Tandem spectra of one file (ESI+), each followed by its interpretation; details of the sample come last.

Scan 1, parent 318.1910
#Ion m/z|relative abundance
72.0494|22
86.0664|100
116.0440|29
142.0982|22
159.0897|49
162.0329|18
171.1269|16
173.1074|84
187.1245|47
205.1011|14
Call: Fragments with one fitting formula: 173.1074 C11H13N2+. No formula scored well. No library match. Elutes at 2.1 min.

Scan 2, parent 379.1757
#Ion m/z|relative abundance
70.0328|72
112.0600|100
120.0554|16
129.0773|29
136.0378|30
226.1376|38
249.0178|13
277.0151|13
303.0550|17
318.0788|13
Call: Fragments with one fitting formula: 120.0554 C6H6N3+. No formula scored well. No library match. Elutes at 2.3 min.

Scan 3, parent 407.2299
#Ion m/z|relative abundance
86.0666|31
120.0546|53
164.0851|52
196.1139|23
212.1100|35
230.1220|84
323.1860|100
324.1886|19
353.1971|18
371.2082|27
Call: Neutral losses: 2 H2O to 371.2082, 3 H2O to 353.1971. No formula scored well. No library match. Elutes at 2.3 min.

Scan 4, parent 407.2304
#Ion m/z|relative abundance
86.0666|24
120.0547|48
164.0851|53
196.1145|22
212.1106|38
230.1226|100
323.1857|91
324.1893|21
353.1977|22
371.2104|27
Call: Neutral losses: 3 H2O to 353.1977. No formula scored well. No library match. Elutes at 2.4 min.

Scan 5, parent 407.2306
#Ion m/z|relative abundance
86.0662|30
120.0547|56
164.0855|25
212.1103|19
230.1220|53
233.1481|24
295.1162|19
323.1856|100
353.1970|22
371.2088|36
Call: Neutral losses: 2 H2O to 371.2088, 3 H2O to 353.1970. No formula scored well. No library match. Elutes at 2.4 min.

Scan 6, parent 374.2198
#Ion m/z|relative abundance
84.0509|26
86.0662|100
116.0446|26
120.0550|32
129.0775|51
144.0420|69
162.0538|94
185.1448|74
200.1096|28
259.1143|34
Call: Fragments with one fitting formula: 120.0550 C6H6N3+. No formula scored well. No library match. Elutes at 2.5 min.

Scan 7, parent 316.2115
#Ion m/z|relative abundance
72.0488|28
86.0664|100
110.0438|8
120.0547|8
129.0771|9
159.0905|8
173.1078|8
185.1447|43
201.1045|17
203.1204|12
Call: Ion formula probably C16H30NO5+. This scan alone may not settle the call. Some main peaks are unassigned, so the spectrum may be mixed. Elutes at 2.5 min.

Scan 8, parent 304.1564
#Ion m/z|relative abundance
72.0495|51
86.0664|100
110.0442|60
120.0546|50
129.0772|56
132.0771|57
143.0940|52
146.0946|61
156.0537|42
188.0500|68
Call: No formula scored well. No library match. Elutes at 2.5 min.

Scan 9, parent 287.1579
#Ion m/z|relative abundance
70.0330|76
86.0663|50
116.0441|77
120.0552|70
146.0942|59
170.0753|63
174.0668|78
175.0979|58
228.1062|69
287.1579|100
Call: Fragments with one fitting formula: 120.0552 C6H6N3+. No formula scored well. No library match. Elutes at 2.5 min.

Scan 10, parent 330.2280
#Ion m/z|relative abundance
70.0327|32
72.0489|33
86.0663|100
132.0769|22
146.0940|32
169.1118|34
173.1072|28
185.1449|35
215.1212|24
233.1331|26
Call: Ion formula probably C17H32NO5+. This scan alone may not settle the call. Some main peaks are unassigned, so the spectrum may be mixed. Elutes at 2.5 min.

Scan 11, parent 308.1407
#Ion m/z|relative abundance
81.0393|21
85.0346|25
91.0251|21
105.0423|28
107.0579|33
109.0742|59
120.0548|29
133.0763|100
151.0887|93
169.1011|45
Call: Fragments with one fitting formula: 169.1011 C13H13+, 133.0763 C8H9N2+, 120.0548 C6H6N3+. No formula scored well. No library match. Elutes at 2.6 min.

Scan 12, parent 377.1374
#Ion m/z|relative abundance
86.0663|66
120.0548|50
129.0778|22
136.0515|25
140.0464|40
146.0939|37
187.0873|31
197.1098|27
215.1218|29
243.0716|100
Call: Fragments with one fitting formula: 120.0548 C6H6N3+. No formula scored well. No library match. Elutes at 2.6 min.

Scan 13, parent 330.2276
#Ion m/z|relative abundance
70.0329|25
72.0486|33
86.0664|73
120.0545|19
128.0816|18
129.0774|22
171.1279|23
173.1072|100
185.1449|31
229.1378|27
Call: Ion formula probably C17H32NO5+. This scan alone may not settle the call. Some main peaks are unassigned, so the spectrum may be mixed. Elutes at 2.7 min.

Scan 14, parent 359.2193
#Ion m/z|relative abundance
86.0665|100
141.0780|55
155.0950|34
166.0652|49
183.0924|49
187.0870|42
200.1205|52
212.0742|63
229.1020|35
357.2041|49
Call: No formula scored well. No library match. Elutes at 2.7 min.

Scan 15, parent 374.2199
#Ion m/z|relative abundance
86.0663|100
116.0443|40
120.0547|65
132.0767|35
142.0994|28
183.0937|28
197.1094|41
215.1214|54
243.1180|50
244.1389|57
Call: Fragments with one fitting formula: 120.0547 C6H6N3+. No formula scored well. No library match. Elutes at 2.9 min.

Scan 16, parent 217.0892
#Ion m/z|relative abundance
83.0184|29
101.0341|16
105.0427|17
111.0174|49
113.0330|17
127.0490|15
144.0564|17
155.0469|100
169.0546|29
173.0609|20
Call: No formula scored well. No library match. Elutes at 2.9 min.

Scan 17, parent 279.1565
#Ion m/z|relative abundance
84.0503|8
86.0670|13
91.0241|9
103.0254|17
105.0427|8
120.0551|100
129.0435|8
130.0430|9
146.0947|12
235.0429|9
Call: Fragments with one fitting formula: 120.0551 C6H6N3+. No formula scored well. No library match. Elutes at 2.9 min.

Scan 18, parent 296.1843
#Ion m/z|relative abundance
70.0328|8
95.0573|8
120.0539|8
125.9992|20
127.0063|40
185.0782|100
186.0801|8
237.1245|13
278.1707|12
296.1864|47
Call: Ion formula probably C14H27NNaO4+. Confidence 0.57. Elutes at 3.0 min.
Annotated peaks: 185.0782 C7H14NaO4+ loss of C7H13N | 296.1864 precursor

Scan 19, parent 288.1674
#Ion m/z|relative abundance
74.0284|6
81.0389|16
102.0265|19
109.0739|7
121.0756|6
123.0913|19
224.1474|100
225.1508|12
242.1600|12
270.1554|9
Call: Neutral losses: CH2O2 to 242.1600. Formula candidates: C11H22N5O4+, score 0.69. If right, neutral C11H21N5O4, [M+H]+. Assuming C11H22N5O4+: fragments: 270.1554 C11H20N5O3+, 242.1600 C10H20N5O2+, 123.0913 C7H11N2+, 121.0756 C7H9N2+. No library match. Elutes at 3.1 min.

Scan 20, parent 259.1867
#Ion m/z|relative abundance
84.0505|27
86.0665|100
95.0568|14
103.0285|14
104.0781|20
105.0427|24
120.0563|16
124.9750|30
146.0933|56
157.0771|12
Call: No formula scored well. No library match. Elutes at 3.1 min.

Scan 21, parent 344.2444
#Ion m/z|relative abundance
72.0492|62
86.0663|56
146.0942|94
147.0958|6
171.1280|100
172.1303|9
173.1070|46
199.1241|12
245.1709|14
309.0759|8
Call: Fragments with one fitting formula: 173.1070 C11H13N2+. No formula scored well. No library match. Elutes at 3.1 min.

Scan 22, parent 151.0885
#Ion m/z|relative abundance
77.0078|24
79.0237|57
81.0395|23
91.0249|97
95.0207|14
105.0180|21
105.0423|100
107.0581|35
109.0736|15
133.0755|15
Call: No formula scored well. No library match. Elutes at 3.4 min.

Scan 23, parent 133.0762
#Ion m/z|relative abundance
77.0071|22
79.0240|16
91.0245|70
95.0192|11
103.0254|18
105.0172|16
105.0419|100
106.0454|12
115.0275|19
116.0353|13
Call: Ion formula probably C8H9N2+. Possibly formed in the source. Some main peaks are unassigned, so the spectrum may be mixed. Elutes at 3.4 min.

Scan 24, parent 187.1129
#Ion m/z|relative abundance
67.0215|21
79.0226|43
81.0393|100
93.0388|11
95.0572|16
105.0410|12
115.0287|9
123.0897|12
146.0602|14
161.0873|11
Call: No formula scored well. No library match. Elutes at 3.4 min.

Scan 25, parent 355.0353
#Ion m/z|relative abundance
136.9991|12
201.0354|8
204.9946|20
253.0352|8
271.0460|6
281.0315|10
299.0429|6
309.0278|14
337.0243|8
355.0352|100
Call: Neutral losses: H2O to 337.0243, CH2O2 to 309.0278. No formula scored well. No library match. Elutes at 3.5 min.

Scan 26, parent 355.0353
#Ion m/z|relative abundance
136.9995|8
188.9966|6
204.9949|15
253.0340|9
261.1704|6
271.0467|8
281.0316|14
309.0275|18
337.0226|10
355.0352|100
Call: Neutral losses: H2O to 337.0226. No formula scored well. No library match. Elutes at 3.6 min.

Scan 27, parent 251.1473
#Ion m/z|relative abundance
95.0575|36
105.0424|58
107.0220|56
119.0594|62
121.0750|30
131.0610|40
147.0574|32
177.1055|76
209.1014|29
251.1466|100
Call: No formula scored well. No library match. Elutes at 3.7 min.

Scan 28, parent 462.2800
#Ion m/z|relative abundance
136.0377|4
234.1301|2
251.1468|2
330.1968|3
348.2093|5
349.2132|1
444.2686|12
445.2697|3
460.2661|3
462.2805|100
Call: Neutral losses: H2O to 444.2686. No formula scored well. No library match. Elutes at 3.7 min.

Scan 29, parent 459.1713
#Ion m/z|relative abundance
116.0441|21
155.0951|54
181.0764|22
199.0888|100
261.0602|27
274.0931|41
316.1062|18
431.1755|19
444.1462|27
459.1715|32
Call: Neutral losses: CO to 431.1755. No formula scored well. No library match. Elutes at 3.7 min.

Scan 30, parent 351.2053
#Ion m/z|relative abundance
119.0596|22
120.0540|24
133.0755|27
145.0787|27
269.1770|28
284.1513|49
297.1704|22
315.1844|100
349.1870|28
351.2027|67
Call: Neutral losses: 2 H2O to 315.1844. Fragments with one fitting formula: 133.0755 C8H9N2+, 119.0596 C7H7N2+. No formula scored well. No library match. Elutes at 3.8 min.

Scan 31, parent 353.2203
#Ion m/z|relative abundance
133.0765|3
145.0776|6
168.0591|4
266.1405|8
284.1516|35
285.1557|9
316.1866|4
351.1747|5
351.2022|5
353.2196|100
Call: Ion formula probably C20H30N2NaO2+. This scan alone may not settle the call. Elutes at 3.8 min.

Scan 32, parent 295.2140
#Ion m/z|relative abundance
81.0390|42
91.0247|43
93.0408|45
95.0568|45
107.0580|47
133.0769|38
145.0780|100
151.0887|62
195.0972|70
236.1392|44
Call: Neutral losses: C3H9N to 236.1392. No formula scored well. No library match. Elutes at 3.8 min.

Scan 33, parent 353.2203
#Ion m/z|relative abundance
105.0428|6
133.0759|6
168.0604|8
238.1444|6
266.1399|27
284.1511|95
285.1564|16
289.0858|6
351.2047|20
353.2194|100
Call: Ion formula probably C20H30N2NaO2+. This scan alone may not settle the call. Confidence 0.69. Elutes at 3.8 min.
Annotated peaks: 105.0428 C4H6N2Na+ | 133.0759 C8H9N2+ | 266.1399 C15H19N2NaO+• | 284.1511 C15H21N2NaO2+• | 353.2194 precursor

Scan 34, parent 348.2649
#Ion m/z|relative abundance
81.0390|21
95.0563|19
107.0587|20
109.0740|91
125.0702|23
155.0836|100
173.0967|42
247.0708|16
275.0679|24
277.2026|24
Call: No formula scored well. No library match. Elutes at 3.8 min.

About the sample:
Organism: Suillus umbonatus
MS platform: impact HD
Sample metadata: setting: wild collected, mushroom festival, rural; extract: methanol; material: mushroom fruiting body tissue
Data set: Mount Pisgah Mushrooms 2019 Samples
Keywords: Mushrooms, Mount Pisgah
Accession: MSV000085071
